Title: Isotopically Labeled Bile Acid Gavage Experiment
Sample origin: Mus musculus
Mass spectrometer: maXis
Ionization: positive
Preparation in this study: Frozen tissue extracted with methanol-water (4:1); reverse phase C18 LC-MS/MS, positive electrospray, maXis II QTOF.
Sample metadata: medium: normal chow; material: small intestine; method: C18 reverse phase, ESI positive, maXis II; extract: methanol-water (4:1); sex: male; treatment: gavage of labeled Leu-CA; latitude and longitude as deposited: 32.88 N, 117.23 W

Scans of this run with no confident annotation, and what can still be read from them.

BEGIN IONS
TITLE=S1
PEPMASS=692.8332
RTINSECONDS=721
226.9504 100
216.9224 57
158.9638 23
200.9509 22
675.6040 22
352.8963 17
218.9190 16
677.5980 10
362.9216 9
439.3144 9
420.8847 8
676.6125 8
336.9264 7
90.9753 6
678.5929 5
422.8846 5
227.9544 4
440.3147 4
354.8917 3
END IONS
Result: Likely inorganic or metal-containing ion. (p = 0.80)

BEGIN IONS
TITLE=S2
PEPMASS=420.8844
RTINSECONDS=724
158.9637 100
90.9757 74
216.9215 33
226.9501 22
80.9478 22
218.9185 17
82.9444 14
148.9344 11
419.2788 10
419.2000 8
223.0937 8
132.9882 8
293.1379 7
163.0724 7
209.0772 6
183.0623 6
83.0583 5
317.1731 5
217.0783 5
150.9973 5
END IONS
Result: Likely inorganic or metal-containing ion. (p = 0.80)

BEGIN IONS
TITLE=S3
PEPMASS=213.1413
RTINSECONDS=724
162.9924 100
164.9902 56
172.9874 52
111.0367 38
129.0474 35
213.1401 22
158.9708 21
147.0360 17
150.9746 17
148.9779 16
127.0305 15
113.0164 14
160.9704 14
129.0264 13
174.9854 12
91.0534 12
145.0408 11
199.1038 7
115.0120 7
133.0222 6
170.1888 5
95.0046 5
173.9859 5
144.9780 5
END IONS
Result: No annotation.

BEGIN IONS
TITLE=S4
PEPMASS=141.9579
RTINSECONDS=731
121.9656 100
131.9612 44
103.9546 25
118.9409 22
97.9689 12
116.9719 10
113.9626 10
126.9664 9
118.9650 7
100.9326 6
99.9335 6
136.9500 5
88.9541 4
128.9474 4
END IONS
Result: Likely inorganic or metal-containing ion. (p = 0.80)

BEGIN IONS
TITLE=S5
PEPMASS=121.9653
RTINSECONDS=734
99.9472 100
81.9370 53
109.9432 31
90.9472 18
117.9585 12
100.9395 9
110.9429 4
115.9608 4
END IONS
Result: Likely inorganic or metal-containing ion. (p = 0.80)
